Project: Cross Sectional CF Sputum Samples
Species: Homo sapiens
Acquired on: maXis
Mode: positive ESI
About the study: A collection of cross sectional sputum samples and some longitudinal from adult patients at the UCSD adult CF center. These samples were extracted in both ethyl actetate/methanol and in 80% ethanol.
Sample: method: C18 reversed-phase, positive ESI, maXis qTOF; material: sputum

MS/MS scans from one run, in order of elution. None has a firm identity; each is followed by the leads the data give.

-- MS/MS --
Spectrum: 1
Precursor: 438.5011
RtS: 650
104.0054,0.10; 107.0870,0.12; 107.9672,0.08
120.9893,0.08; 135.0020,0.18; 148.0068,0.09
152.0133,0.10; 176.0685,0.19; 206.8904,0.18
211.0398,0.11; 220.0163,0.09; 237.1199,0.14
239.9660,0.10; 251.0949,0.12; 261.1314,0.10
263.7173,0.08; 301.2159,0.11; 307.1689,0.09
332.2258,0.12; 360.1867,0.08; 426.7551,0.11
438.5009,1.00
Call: Ion formula probably C30H64N+. This scan alone may not settle the call. Much of the strong signal is not assigned to this ion.

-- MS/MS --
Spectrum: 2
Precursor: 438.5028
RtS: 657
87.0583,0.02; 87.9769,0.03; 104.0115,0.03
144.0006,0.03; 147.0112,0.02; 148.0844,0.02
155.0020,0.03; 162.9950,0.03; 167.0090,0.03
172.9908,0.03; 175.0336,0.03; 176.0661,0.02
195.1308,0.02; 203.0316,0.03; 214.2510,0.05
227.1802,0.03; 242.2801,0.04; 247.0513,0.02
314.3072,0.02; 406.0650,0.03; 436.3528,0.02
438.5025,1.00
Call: Ion formula probably C30H64N+.

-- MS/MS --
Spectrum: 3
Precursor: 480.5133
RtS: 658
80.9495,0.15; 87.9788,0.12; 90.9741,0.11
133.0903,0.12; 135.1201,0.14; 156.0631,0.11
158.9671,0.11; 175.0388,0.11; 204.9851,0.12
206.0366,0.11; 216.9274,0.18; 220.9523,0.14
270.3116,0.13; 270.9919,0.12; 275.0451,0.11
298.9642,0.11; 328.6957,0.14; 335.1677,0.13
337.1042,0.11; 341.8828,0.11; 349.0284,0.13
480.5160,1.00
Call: Ion formula probably C32H66NO+. This scan alone may not settle the call. Much of the strong signal is not assigned to this ion.

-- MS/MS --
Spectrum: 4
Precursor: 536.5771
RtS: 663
82.9478,0.09; 87.9976,0.10; 95.0828,0.08
135.0019,0.09; 147.0140,0.15; 154.0114,0.08
208.8903,0.09; 216.9281,0.09; 270.3186,0.16
280.8818,0.09; 281.2963,0.15; 282.2787,1.00 C18H36NO+
282.3258,0.10; 282.8944,0.10; 283.2814,0.15
284.2928,0.12 C18H38NO+; 299.3065,0.15; 393.3008,0.09
492.5527,0.10 C34H70N+ (loss of C2H4O); 508.8951,0.08; 520.5790,0.11
536.5803,0.78 C36H74NO+ (precursor)
Call: Ion formula probably C36H74NO+.
Possible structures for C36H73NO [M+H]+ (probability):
  N-octadecyloctadecan-1-imine oxide, CCCCCCCCCCCCCCCCCC=[N+]([O-])CCCCCCCCCCCCCCCCCC (13%)
  16-methyl-N-(16-methylheptadecyl)heptadecanamide, CC(C)CCCCCCCCCCCCCCCNC(=O)CCCCCCCCCCCCCCC(C)C (5%)
  N-octadecyloctadecanamide, CCCCCCCCCCCCCCCCCCNC(=O)CCCCCCCCCCCCCCCCC (5%)
  not listed (77%)

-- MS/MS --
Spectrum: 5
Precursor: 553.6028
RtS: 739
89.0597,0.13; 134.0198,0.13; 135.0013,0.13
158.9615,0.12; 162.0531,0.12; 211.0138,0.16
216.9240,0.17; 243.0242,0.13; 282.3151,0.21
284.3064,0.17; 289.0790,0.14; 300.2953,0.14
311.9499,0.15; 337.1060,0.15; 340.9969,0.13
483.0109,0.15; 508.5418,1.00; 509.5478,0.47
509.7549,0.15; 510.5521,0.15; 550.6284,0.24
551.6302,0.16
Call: Ion formula probably C36H77N2O+. This ion alone may not settle the call. Much of the strong signal is not assigned to this ion.

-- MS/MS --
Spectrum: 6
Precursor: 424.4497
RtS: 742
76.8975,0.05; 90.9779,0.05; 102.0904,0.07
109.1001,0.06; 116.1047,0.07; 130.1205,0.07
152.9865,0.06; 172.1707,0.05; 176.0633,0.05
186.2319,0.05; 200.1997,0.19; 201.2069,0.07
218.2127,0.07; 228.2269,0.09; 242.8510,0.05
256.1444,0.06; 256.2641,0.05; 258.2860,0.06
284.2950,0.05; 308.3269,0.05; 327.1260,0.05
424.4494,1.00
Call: Ion formula probably C28H58NO+. This scan alone may not settle the call.

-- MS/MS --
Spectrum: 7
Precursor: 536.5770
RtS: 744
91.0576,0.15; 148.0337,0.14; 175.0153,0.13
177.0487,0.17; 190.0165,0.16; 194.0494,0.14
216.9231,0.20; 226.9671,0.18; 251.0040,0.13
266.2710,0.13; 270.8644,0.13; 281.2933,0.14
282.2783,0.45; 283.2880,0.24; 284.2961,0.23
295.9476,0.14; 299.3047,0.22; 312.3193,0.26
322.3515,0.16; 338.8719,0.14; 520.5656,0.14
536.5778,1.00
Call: Ion formula probably C36H74NO+. Much of the strong signal is not assigned to this ion.

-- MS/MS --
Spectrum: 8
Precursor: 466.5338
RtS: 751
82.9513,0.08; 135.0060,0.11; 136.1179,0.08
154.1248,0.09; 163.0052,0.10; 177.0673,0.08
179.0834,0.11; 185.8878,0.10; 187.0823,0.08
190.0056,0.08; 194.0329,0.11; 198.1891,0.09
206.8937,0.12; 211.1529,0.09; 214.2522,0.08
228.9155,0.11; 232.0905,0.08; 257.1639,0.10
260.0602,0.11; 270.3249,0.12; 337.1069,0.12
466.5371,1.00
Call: Ion formula probably C32H68N+.
